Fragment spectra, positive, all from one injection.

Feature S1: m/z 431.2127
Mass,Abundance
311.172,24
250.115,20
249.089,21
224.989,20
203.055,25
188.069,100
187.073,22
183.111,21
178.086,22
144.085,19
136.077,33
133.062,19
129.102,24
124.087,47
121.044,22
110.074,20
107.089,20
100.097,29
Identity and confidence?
Tentative composition C18H31N4O8+. This spectrum alone may not be enough to confirm it. Observed at 94 s.
Assigned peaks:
- m/z 187.073 C7H11N2O4+
- m/z 178.086 C10H12NO2+
- m/z 136.077 C8H10NO+
- m/z 129.102 C6H13N2O+
- m/z 124.087 C6H10N3+

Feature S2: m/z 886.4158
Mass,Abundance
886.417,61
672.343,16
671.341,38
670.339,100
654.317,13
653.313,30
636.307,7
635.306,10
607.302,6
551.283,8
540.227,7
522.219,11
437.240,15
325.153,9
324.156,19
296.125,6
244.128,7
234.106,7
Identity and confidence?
Ion C37H60N9O16+, likely [M+H]+ of C37H59N9O16; structure open. Observed at 186 s.

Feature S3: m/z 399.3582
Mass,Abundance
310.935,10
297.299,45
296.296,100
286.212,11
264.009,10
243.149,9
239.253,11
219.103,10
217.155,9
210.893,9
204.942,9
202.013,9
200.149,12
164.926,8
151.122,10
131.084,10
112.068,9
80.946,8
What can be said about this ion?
Tentative composition C23H47N2O3+. Observed at 402 s.
Assigned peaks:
- m/z 296.296 C19H38NO+
- m/z 217.155 C10H21N2O3+
- m/z 151.122 C9H15N2+
- m/z 131.084 C10H11+
Candidates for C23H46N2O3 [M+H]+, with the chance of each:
- 0.47 pendecamaine, CCCCCCCCCCCCCCCC(=O)NCCC[N+](C)(C)CC(=O)[O-]
- 0.53 none of these

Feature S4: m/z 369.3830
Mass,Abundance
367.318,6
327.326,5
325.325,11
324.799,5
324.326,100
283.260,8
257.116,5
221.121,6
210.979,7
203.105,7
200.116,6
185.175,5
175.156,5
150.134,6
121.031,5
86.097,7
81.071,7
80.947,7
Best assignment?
Tentative composition C23H49N2O+. Observed at 478 s.
Assigned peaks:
- m/z 324.326 C21H42NO+ (loss of C2H7N)
- m/z 86.097 C5H12N+
- m/z 81.071 C6H9+
Candidates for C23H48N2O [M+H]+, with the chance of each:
- 0.47 Stearamidopropyl dimethylamine, CCCCCCCCCCCCCCCCCC(=O)NCCCN(C)C
- 0.53 none of these

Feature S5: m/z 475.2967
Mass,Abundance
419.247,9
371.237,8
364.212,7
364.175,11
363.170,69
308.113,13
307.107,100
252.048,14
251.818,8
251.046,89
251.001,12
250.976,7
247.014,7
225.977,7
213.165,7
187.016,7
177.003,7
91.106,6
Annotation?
[M+H]+ of C28H43O4P; best candidate, uncertain: bis(2,4-ditert-butylphenyl) hydrogen phosphate, CC(C)(C)c1ccc(OP(=O)(O)Oc2ccc(C(C)(C)C)cc2C(C)(C)C)c(C(C)(C)C)c1. Observed at 507 s.
Assigned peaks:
- m/z 363.170 C20H28O4P+
- m/z 307.107 C16H20O4P+
- m/z 251.046 C12H12O4P+
- m/z 213.165 C16H21+
Candidates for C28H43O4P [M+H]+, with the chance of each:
- 0.66 bis(2,4-ditert-butylphenyl) hydrogen phosphate, CC(C)(C)c1ccc(OP(=O)(O)Oc2ccc(C(C)(C)C)cc2C(C)(C)C)c(C(C)(C)C)c1
- 0.34 none of these

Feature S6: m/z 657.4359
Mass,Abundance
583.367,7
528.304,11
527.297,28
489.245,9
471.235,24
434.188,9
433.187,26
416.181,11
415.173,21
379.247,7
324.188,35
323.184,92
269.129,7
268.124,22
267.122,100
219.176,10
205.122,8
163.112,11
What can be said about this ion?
[M+H]+ of C39H60O8; best candidate, uncertain: CC(C)(C)c1cc(CCC(=O)OCC(CO)(CO)COC(=O)CCc2cc(C(C)(C)C)c(O)c(C(C)(C)C)c2)cc(C(C)(C)C)c1O. Observed at 513 s.
Assigned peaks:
- m/z 583.367 C35H51O7+ (loss of C4H10O)
- m/z 527.297 C31H43O7+
- m/z 489.245 C27H37O8+
- m/z 471.235 C27H35O7+
- m/z 433.187 C23H29O8+
- m/z 415.173 C23H27O7+
- m/z 379.247 C22H35O5+
- m/z 323.184 C18H27O5+
- m/z 267.122 C14H19O5+
- m/z 219.176 C15H23O+
- m/z 205.122 C13H17O2+
- m/z 163.112 C11H15O+
Candidates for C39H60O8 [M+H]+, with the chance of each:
- 0.63 CC(C)(C)c1cc(CCC(=O)OCC(CO)(CO)COC(=O)CCc2cc(C(C)(C)C)c(O)c(C(C)(C)C)c2)cc(C(C)(C)C)c1O
- 0.07 CC(C)(C)c1cc(CCC(=O)OCC(C)(COC(=O)CCc2cc(C(C)(C)C)c(O)c(C(C)(C)C)c2)C(O)O)cc(C(C)(C)C)c1O
- 0.30 none of these

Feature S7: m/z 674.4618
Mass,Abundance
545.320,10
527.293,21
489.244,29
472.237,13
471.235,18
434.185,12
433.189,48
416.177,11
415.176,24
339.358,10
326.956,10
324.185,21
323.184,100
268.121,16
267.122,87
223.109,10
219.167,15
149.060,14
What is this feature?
Likely CC(C)(C)c1cc(CCC(=O)OCC(CO)(CO)COC(=O)CCc2cc(C(C)(C)C)c(O)c(C(C)(C)C)c2)cc(C(C)(C)C)c1O (C39H60O8, [M+NH4]+). Observed at 513 s.
Assigned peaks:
- m/z 489.244 C27H37O8+
- m/z 434.185 C22H28NO8+
- m/z 433.189 C23H29O8+
- m/z 323.184 C18H27O5+
- m/z 267.122 C14H19O5+
- m/z 149.060 C9H9O2+
Candidates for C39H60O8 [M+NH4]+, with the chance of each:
- 0.74 CC(C)(C)c1cc(CCC(=O)OCC(CO)(CO)COC(=O)CCc2cc(C(C)(C)C)c(O)c(C(C)(C)C)c2)cc(C(C)(C)C)c1O
- 0.26 none of these

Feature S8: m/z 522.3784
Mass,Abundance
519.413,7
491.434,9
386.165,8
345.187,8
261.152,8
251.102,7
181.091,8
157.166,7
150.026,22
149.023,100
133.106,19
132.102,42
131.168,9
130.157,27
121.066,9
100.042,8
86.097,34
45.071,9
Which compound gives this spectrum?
Tentative composition C30H52NO6+. Observed at 591 s.
Assigned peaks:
- m/z 149.023 C8H5O3+
- m/z 132.102 C6H14NO2+
- m/z 121.066 C8H9O+
- m/z 86.097 C5H12N+
- m/z 45.071 C3H9+

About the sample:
MS platform: maXis
Study design: A reference dataset of Achromobacter xylosoxidans grown on Todd Hewitt Agar for building a spectral library. An agar blank is included to separate medium signals from bacterial metabolites.
Method: maXis instrument
Run type: blank
Dataset: ref Bacteria Proteobacteria Betaproteobacteria Burkholderiales Alcaligenaceae Achromobacter xylosoxidans VVP203
